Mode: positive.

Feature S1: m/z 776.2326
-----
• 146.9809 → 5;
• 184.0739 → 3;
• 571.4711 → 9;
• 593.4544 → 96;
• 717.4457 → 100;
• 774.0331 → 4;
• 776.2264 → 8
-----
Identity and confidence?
Likely siloxane background ion. This scan alone may not settle the call. Estimated probability 0.93. RT 5.6 min.

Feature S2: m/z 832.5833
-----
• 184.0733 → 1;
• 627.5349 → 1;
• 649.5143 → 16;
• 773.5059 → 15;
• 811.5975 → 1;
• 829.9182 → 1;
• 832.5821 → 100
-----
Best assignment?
C46H84NNaO8P+; most likely C46H84NO8P as [M+Na]+. No structure assigned. Class: Glycerophospholipids. Estimated probability 0.80. RT 6.9 min.
Fragment ions: 832.5821 C46H84NNaO8P+ precursor; 773.5059 C43H75NaO8P+ (C3H9N lost)

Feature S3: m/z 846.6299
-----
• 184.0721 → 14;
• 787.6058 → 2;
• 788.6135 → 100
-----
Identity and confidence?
Ion formula probably C48H90NNaO7P+. This scan alone may not settle the call. RT 7.4 min.

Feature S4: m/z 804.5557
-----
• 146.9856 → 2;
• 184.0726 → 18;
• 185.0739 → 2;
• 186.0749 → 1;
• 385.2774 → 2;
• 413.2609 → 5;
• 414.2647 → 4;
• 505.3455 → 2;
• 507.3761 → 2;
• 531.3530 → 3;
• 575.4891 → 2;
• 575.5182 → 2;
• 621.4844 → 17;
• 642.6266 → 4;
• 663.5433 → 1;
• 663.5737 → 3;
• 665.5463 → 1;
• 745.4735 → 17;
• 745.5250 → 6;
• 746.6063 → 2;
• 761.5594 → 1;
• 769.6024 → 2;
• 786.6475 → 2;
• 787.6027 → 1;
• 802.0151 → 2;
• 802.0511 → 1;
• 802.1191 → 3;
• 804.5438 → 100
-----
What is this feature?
Ion formula probably C46H79NO8P+. Class: Glycerophospholipids. Estimated probability 0.79. RT 7.6 min.
Fragment ions: 804.5438 C46H79NO8P+ precursor; 663.5737 C45H75O3+ (CH4NO5P lost); 505.3455 C30H50O4P+; 414.2647 C25H36NO4+; 385.2774 C28H35N+•; 184.0726 C5H15NO4P+

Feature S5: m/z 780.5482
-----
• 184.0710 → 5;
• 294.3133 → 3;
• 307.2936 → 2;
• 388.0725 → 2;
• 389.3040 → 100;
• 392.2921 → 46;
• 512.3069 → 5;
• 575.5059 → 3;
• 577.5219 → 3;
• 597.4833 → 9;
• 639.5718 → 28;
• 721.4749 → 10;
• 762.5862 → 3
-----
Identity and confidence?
C44H79NO8P+; most likely C44H78NO8P as [M+H]+. No structure assigned. Estimated probability 0.79. RT 7.6 min.
Fragment ions: 721.4749 C41H70O8P+ (C3H9N lost); 639.5718 C43H75O3+ (CH4NO5P lost); 389.3040 C25H41O3+

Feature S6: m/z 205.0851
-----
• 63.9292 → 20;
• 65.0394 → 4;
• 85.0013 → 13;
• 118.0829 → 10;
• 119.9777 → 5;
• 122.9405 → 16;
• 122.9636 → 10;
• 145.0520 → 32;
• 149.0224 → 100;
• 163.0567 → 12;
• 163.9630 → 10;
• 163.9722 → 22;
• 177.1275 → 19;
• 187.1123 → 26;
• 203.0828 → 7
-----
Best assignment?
Ion formula probably C12H13O3+. This spectrum alone may not be enough to confirm it. RT 7.7 min.

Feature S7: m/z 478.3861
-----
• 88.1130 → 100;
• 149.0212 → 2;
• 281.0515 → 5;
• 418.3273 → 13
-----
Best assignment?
Ion formula probably C29H52NO4+. This scan alone may not settle the call. Estimated probability 0.62. RT 7.8 min.
Fragment ions: 88.1130 C5H14N+

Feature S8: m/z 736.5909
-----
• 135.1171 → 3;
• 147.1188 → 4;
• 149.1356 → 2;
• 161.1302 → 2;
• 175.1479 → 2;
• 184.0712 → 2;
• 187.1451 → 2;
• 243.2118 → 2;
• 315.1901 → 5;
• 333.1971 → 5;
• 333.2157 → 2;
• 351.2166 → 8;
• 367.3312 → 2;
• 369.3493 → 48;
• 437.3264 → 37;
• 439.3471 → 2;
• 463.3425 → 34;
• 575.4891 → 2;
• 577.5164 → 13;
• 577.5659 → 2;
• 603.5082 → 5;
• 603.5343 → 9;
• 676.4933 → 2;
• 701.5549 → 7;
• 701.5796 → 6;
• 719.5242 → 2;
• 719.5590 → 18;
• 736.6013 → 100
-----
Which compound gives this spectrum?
C47H78NO5+; most likely C47H74O5 as [M+NH4]+. No structure assigned. This scan alone may not settle the call. Estimated probability 0.73. RT 8.0 min.
Fragment ions: 719.5590 C47H75O5+ (NH3 lost); 701.5549 C47H73O4+ (H2O + NH3 lost); 603.5343 C39H71O4+ (C8H7NO lost); 577.5164 C37H69O4+ (C10H9NO lost); 463.3425 C28H47O5+; 437.3264 C26H45O5+; 369.3493 C27H45+; 351.2166 C20H31O5+; 175.1479 C13H19+; 135.1171 C10H15+

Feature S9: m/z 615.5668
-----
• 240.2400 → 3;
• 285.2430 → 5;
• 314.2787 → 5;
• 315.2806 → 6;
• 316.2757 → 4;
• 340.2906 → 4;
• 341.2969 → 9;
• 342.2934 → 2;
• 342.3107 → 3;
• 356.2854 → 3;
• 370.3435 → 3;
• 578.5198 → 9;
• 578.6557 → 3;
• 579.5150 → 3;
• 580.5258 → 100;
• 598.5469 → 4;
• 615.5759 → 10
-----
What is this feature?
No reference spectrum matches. Tentative formulas, best first: C36H75N2O5+ 0.24. RT 8.0 min.

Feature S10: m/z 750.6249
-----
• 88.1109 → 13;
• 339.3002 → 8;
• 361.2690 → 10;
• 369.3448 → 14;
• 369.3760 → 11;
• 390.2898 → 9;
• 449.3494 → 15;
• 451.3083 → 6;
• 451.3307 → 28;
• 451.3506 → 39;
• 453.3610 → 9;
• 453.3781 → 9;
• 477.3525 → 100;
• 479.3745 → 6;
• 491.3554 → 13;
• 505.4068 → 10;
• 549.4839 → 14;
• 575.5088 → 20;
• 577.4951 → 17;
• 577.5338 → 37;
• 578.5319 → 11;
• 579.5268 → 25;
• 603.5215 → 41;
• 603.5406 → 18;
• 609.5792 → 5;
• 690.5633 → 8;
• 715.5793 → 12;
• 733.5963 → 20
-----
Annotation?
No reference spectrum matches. No confident formula. Precursor loses NH3 to 733.5963. Low-mass fragments fit 88.1109 C5H14N+. RT 8.0 min.

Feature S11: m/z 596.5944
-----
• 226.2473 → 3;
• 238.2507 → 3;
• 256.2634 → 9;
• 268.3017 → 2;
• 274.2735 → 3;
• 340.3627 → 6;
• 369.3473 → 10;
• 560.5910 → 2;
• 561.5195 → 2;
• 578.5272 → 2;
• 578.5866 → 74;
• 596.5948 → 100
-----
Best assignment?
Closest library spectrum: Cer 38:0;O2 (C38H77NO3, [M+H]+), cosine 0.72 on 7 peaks; too weak to name it. Tentative formulas, best first: C38H78NO3+ 0.90. The first would be C38H77NO3 as [M+H]+. Under C38H78NO3+: fragment formulas: 578.5866 C38H76NO2+, 274.2735 C16H36NO2+, 256.2634 C16H34NO+. Precursor loses H2O to 578.5866. RT 8.2 min.

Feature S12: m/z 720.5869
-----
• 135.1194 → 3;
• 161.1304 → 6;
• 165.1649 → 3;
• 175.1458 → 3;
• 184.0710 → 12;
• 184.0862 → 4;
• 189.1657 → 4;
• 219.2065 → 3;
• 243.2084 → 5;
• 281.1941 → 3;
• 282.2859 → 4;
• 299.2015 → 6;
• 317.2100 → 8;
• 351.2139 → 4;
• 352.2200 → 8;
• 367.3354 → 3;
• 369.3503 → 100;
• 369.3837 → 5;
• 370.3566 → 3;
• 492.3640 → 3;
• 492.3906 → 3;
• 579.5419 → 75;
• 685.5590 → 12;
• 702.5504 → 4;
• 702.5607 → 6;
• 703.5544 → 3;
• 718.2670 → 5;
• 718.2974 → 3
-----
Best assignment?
Ion formula probably C45H79NNaO4+. This ion alone may not settle the call. Estimated probability 0.84. RT 8.3 min.
Fragment ions: 299.2015 C20H27O2+

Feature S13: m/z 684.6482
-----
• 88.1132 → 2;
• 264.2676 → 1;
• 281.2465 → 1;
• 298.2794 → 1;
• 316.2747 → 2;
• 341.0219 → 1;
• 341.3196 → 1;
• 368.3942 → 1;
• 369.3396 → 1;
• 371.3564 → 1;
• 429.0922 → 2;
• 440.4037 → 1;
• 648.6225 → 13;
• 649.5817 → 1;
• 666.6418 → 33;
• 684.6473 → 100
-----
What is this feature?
Tentatively the lipid Cer 42:0;O4 (C42H85NO5, [M+H]+). Estimated probability 0.55. RT 8.4 min.
Fragment ions: 684.6473 C42H86NO5+ precursor; 666.6418 C42H84NO4+ (H2O lost); 341.3196 C25H41+; 281.2465 C18H33O2+; 88.1132 C5H14N+

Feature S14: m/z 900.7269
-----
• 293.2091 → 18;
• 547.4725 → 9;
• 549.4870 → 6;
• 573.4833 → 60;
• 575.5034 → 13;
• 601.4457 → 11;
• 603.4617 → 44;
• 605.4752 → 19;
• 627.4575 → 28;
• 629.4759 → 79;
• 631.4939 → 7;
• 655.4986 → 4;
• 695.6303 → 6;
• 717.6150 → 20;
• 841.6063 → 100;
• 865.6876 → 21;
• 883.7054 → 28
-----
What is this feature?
The ion is C55H98NO8+. Class: Glycerolipids. Estimated probability 0.90. RT 8.4 min.
Fragment ions: 883.7054 C55H95O8+ (NH3 lost); 865.6876 C55H93O7+ (H2O + NH3 lost); 695.6303 C47H83O3+; 631.4939 C39H67O6+; 629.4759 C39H65O6+; 627.4575 C39H63O6+; 605.4752 C37H65O6+; 603.4617 C37H63O6+; 601.4457 C37H61O6+; 575.5034 C37H67O4+; 573.4833 C37H65O4+; 549.4870 C35H65O4+; 547.4725 C35H63O4+; 293.2091 C18H29O3+

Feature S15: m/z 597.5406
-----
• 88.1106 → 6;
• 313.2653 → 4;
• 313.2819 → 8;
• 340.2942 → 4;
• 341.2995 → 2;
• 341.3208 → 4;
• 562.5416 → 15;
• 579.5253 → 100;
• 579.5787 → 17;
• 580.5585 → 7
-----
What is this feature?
Ion formula probably C37H73O5+. This ion alone may not settle the call. RT 8.4 min.

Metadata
Sample origin: Homo sapiens
Sample metadata: material: plasma
Title: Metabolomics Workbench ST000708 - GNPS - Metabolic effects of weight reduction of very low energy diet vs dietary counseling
